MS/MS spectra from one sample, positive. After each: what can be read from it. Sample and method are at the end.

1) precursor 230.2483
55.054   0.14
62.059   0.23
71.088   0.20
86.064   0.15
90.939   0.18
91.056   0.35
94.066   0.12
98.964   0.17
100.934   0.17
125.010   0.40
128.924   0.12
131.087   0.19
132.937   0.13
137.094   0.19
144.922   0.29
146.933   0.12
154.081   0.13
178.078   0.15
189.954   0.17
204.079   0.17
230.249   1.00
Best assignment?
Best ion formula, uncertain: C14H32NO+. Much of the strong signal is not assigned to this ion.

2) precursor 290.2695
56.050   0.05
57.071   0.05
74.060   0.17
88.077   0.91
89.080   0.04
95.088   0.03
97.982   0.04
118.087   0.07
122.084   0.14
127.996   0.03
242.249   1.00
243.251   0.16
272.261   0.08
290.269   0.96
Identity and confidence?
Best ion formula, uncertain: C16H36NO3+.
Peaks: 290.269 = precursor | 272.261 = C16H34NO2+ (loss of H2O) | 242.249 = C15H32NO+ (loss of CH4O2) | 118.087 = C5H12NO2+ (loss of C11H24O) | 88.077 = C4H10NO+ | 74.060 = C3H8NO+ | 57.071 = C4H9+ | 56.050 = C3H6N+
Ranked candidates for C16H36NO3 [M]+: dodecyl-hydroxy-bis(2-hydroxyethyl)azanium, CCCCCCCCCCCC[N+](O)(CCO)CCO: 0.43 | other: 0.57

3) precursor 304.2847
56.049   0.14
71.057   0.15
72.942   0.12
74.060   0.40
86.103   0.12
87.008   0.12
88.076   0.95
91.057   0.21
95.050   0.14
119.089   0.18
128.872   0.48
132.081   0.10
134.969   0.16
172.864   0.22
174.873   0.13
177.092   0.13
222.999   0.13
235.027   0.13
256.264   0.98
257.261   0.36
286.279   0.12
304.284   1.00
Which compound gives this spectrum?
Likely formula C17H37NO3 ([M+H]+, ion C17H38NO3+).

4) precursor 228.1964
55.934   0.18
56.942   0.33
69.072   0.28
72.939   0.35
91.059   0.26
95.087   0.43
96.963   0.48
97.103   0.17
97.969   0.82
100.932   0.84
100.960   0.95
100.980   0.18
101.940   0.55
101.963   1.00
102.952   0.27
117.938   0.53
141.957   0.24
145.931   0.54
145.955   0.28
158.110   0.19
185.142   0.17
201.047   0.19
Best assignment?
Best ion formula, uncertain: C13H26NO2+. Much of the strong signal is not assigned to this ion.

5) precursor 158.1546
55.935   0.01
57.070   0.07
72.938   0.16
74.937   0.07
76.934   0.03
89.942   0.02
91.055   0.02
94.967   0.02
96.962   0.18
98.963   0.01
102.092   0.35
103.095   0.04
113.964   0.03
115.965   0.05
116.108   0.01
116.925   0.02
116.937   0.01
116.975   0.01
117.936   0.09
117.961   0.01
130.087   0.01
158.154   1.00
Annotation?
Best ion formula, uncertain: C9H20NO+.

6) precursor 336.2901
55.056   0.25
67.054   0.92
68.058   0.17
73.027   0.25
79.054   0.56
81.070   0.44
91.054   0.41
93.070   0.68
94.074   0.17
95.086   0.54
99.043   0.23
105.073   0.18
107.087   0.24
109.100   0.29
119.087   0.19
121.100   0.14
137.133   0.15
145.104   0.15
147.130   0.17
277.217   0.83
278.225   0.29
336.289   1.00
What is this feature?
Likely formula C21H38NO2 ([M]+, ion C21H38NO2+). Class: Organonitrogen compounds.
Peaks: 336.289 = precursor | 278.225 = C18H30O2+• | 277.217 = C18H29O2+ (loss of C3H9N) | 137.133 = C10H17+ (loss of C11H21NO2) | 119.087 = C9H11+ | 107.087 = C8H11+ | 95.086 = C7H11+ | 93.070 = C7H9+ | 91.054 = C7H7+ | 81.070 = C6H9+ | 79.054 = C6H7+ | 67.054 = C5H7+ | 55.056 = C4H7+

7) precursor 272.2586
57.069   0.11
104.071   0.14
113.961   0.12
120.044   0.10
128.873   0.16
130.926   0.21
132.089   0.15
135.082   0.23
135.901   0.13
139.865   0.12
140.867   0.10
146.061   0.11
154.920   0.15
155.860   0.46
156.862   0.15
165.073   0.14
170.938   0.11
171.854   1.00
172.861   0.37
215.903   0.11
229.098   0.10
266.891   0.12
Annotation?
Likely formula C16H33NO2 ([M+H]+, ion C16H34NO2+). Much of the strong signal is not assigned to this ion.

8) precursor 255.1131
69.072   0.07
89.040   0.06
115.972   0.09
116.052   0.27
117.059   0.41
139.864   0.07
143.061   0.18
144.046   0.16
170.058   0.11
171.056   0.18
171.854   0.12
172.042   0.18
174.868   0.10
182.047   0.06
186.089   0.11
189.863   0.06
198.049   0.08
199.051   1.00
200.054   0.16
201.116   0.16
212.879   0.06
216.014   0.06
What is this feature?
Best ion formula, uncertain: C15H15N2O2+.
Peaks: 201.116 = C13H15NO+• | 199.051 = C11H7N2O2+ (loss of C4H8) | 171.056 = C10H7N2O+ (loss of C5H8O) | 144.046 = C9H6NO+ (loss of C6H9NO) | 143.061 = C9H7N2+ (loss of C6H8O2) | 89.040 = C7H5+ (loss of C8H10N2O2)
